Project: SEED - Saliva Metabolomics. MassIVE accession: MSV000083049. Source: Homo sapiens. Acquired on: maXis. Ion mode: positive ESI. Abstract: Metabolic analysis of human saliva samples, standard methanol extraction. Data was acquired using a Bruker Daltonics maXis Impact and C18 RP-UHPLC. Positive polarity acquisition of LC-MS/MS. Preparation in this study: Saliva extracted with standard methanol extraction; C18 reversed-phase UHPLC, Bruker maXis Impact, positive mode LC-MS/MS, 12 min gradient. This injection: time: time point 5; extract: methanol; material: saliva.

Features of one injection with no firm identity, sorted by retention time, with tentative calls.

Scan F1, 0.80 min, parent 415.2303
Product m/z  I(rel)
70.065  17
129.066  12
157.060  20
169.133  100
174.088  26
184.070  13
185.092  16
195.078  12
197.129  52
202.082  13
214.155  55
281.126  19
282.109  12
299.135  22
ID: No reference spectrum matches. Formula: undetermined. Small ions: 70.065 C4H8N+. Possible markers: 70.065 (proline immonium).

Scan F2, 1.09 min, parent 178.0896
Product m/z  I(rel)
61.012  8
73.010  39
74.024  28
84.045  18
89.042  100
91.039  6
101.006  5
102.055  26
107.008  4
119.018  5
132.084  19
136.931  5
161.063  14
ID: Tentatively 2-amino-4-propylsulfanylbutanoic acid, CCCSCCC(N)C(=O)O (C7H15NO2S, [M+H]+). Likely class: Carboxylic acids and derivatives.
Structure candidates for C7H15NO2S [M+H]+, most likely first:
- 0.65 2-amino-4-propylsulfanylbutanoic acid, CCCSCCC(N)C(=O)O
- 0.35 none of these

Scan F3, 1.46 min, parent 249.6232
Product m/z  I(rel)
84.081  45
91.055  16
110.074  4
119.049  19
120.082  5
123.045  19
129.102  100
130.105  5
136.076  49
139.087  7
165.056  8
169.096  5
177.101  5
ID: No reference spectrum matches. Formula: undetermined.

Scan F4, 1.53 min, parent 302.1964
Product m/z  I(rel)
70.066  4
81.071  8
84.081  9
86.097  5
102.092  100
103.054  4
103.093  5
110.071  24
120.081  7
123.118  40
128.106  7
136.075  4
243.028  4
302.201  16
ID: Fragment formulas: 123.118 C9H15+, 102.092 C5H12NO+, 84.081 C5H10N+. Tentatively CC1(C)CC(OC(=O)CCC(=O)O)CC(C)(C)N1CCO (C15H27NO5, [M+H]+).
Structure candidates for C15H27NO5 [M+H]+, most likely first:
- 0.63 CC1(C)CC(OC(=O)CCC(=O)O)CC(C)(C)N1CCO
- 0.05 CC1(C)CC(O)CC(C)(C)N1CCOC(=O)CCC(=O)O
- 0.04 CCON1C(C)(C)CC(OC(=O)CCC(=O)O)CC1(C)C
- 0.03 CC(O)N1C(C)(C)CC(OC(=O)CCC(=O)O)CC1(C)C
- 0.25 none of these

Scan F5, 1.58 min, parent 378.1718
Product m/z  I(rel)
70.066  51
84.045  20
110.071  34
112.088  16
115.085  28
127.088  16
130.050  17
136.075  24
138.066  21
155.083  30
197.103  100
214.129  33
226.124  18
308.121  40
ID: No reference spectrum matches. Formula: undetermined. Small ions: 130.050 C5H8NO3+, 84.045 C4H6NO+, 70.066 C4H8N+. Possible markers: 84.045 (glutamate or glutamine fragment), 70.066 (proline immonium).

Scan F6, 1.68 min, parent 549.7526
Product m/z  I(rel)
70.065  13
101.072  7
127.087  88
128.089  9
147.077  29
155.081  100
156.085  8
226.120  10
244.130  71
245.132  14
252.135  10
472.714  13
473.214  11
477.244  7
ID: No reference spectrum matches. Formula: undetermined. Small ions: 127.087 C6H11N2O+, 70.065 C4H8N+.

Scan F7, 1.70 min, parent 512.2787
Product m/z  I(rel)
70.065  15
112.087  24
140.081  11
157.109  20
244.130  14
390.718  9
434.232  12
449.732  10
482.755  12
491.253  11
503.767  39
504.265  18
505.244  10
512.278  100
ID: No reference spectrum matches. Formula: undetermined. Precursor loses C6H6 to 434.232. Small ions: 70.065 C4H8N+. Possible markers: 70.065 (proline immonium).

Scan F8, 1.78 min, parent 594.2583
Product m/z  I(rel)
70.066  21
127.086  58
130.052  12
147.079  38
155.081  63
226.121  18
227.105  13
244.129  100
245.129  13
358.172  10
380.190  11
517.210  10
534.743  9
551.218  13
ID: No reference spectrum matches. Formula: undetermined. Small ions: 70.066 C4H8N+. Possible markers: 70.066 (proline immonium).

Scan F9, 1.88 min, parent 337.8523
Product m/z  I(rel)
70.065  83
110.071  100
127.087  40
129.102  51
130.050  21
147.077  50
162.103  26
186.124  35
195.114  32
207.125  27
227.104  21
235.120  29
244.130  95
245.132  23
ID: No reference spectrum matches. Formula: undetermined. Small ions: 130.050 C5H8NO3+, 70.065 C4H8N+. Possible markers: 70.065 (proline immonium).

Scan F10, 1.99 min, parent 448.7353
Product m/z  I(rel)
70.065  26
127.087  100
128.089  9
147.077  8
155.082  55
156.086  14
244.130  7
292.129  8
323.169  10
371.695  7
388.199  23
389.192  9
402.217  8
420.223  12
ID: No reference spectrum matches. Formula: undetermined. Small ions: 127.087 C6H11N2O+, 70.065 C4H8N+. Possible markers: 70.065 (proline immonium).

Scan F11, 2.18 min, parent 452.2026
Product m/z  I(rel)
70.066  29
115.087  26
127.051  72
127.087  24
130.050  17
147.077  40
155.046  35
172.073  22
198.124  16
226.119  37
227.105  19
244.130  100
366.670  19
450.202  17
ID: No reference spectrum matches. Formula: undetermined. Small ions: 130.050 C5H8NO3+, 115.087 C5H11N2O+.

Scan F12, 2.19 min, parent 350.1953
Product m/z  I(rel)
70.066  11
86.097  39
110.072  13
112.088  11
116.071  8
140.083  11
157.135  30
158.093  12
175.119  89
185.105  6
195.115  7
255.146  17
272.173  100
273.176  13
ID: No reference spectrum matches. Formula: undetermined. Small ions: 116.071 C5H10NO2+, 86.097 C5H12N+, 70.066 C4H8N+. Possible markers: 86.097 (leucine or isoleucine immonium).

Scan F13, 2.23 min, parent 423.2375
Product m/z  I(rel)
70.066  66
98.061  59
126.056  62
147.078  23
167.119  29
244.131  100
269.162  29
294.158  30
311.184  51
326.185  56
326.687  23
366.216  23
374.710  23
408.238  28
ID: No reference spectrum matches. Candidate ion formulas, none certain: C24H31N4O3+ (87% of fragment height). Small ions: 167.119 C9H15N2O+, 126.056 C6H8NO2+, 70.066 C4H8N+. Possible markers: 70.066 (proline immonium).

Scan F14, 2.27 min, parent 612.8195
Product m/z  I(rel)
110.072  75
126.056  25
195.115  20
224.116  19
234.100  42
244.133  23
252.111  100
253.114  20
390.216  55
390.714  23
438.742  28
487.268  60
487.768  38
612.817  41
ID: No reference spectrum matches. Formula: undetermined. Small ions: 126.056 C6H8NO2+.

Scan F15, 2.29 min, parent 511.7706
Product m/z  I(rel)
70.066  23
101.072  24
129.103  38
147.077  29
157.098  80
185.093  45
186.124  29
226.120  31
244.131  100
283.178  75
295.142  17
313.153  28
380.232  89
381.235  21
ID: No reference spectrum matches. Formula: undetermined. Small ions: 129.103 C6H13N2O+, 101.072 C4H9N2O+, 70.066 C4H8N+. Possible markers: 70.066 (proline immonium).

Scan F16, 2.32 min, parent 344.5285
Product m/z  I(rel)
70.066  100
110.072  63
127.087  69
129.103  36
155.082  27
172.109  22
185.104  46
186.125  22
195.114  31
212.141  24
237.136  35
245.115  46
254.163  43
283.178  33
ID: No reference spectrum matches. Formula: undetermined. Small ions: 129.103 C6H13N2O+, 127.087 C6H11N2O+, 70.066 C4H8N+. Possible markers: 70.066 (proline immonium).

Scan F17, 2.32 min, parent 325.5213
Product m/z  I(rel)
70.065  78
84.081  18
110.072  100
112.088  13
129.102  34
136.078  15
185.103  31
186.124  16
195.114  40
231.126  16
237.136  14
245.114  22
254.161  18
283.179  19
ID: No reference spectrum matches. Formula: undetermined. Small ions: 84.081 C5H10N+, 70.065 C4H8N+. Possible markers: 84.081 (lysine or pipecolate immonium), 70.065 (proline immonium).

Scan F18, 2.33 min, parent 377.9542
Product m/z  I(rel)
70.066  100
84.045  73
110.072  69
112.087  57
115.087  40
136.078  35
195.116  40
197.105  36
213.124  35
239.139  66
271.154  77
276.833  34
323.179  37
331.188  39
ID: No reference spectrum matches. Formula: undetermined. Small ions: 115.087 C5H11N2O+, 84.045 C4H6NO+, 70.066 C4H8N+. Possible markers: 84.045 (glutamate or glutamine fragment), 70.066 (proline immonium).

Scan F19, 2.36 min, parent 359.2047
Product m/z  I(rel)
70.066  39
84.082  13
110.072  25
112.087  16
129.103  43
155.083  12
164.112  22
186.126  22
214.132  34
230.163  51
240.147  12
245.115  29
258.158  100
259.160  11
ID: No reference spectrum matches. Formula: undetermined. Precursor loses C5H7NO3 to 230.163. Small ions: 129.103 C6H13N2O+, 84.082 C5H10N+, 70.066 C4H8N+. Possible markers: 70.066 (proline immonium).

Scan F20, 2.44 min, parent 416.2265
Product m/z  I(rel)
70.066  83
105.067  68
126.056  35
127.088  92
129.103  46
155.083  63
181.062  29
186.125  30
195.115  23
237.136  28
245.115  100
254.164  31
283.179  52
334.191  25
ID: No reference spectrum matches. Formula: undetermined. Small ions: 129.103 C6H13N2O+, 127.088 C6H11N2O+, 70.066 C4H8N+. Possible markers: 70.066 (proline immonium).

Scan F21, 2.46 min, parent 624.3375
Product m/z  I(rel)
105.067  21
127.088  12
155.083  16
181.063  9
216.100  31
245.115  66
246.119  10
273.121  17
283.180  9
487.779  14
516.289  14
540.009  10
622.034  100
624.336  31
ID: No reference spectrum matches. Formula: undetermined. Small ions: 127.088 C6H11N2O+.

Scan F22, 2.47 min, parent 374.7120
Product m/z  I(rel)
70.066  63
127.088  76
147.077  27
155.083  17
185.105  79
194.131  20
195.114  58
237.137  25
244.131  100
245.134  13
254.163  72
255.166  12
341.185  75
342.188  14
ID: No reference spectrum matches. Formula: undetermined. Small ions: 127.088 C6H11N2O+, 70.066 C4H8N+. Possible markers: 70.066 (proline immonium).

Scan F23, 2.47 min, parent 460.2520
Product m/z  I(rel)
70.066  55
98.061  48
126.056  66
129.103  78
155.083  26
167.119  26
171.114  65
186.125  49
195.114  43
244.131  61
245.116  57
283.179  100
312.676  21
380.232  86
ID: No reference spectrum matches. Formula: undetermined. Small ions: 129.103 C6H13N2O+, 126.056 C6H8NO2+, 70.066 C4H8N+. Possible markers: 70.066 (proline immonium).

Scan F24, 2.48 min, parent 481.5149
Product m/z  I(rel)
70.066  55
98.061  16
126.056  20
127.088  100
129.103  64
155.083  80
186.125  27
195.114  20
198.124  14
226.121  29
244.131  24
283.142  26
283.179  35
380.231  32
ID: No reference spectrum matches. Formula: undetermined. Small ions: 129.103 C6H13N2O+, 127.088 C6H11N2O+, 70.066 C4H8N+. Possible markers: 70.066 (proline immonium).

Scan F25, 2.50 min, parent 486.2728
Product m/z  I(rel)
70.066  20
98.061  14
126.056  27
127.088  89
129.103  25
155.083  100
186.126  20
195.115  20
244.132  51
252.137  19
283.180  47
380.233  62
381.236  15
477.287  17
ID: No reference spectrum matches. Formula: undetermined. Small ions: 129.103 C6H13N2O+, 127.088 C6H11N2O+, 126.056 C6H8NO2+.

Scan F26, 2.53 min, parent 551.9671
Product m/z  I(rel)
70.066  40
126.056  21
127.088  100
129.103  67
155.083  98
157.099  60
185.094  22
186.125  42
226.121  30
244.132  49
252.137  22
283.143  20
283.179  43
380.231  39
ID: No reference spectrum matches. Formula: undetermined. Small ions: 127.088 C6H11N2O+, 70.066 C4H8N+. Possible markers: 70.066 (proline immonium).

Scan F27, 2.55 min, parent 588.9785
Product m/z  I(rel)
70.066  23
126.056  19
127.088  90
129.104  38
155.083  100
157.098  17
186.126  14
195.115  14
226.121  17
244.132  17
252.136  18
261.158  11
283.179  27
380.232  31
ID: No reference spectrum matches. Formula: undetermined. Small ions: 126.056 C6H8NO2+, 70.066 C4H8N+. Possible markers: 70.066 (proline immonium).

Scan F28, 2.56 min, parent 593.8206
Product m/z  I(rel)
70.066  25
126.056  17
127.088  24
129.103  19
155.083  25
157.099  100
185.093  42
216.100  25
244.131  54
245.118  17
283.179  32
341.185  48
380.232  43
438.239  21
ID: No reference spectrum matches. Formula: undetermined. Small ions: 129.103 C6H13N2O+, 127.088 C6H11N2O+, 70.066 C4H8N+. Possible markers: 70.066 (proline immonium).

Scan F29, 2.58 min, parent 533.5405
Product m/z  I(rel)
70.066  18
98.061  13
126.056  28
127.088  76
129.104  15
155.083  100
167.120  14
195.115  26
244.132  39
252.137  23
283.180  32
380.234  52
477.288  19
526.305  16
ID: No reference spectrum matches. Formula: undetermined. Small ions: 98.061 C5H8NO+, 70.066 C4H8N+. Possible markers: 70.066 (proline immonium).
